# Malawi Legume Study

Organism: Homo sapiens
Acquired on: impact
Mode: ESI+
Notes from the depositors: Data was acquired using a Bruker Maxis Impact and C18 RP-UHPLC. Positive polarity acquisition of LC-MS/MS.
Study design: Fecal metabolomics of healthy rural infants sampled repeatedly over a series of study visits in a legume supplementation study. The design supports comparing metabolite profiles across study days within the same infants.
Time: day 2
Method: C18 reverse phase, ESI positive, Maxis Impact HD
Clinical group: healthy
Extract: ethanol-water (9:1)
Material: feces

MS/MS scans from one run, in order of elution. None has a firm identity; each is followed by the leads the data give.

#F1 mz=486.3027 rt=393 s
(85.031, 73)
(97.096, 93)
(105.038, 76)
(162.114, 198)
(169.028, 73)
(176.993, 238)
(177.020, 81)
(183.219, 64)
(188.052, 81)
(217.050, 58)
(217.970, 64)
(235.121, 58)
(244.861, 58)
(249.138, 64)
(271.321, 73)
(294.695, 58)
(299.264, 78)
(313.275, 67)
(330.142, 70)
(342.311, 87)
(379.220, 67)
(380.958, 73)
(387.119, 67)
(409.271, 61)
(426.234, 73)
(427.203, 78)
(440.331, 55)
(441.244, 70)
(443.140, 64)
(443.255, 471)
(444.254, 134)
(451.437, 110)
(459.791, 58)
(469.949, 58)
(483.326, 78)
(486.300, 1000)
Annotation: Mass differences fit C3H6 to 444.254, C2H7N to 441.244. Formula: undetermined. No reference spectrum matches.

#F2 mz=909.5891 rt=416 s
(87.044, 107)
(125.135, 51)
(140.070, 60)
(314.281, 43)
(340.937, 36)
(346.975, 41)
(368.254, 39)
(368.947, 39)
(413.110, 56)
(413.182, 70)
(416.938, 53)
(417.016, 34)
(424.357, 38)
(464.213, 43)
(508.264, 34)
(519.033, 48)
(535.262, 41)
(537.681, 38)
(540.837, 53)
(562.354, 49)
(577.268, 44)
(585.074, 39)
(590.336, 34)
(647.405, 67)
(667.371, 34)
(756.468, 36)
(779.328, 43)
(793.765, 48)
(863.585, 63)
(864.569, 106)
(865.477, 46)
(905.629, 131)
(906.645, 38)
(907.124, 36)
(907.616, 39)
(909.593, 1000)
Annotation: Mass differences fit CH3NO to 864.569, CH2O2 to 863.585. Small ions: 87.044 C4H7O2+. Formula: undetermined. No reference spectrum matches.

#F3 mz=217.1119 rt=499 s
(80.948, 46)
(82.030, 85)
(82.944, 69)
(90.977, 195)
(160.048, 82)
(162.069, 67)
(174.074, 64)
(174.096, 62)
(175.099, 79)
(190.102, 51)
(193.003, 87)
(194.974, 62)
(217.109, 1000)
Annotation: Mass differences fit HCN to 190.102. Small ions: 82.030 C4H4NO+. Formula: undetermined. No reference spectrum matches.

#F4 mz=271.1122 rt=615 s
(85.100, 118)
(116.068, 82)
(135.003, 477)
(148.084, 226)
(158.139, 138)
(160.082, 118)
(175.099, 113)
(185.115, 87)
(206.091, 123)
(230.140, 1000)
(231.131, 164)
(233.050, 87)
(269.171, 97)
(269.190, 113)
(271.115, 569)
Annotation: Small ions: 85.100 C6H13+. Formula: undetermined. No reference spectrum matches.
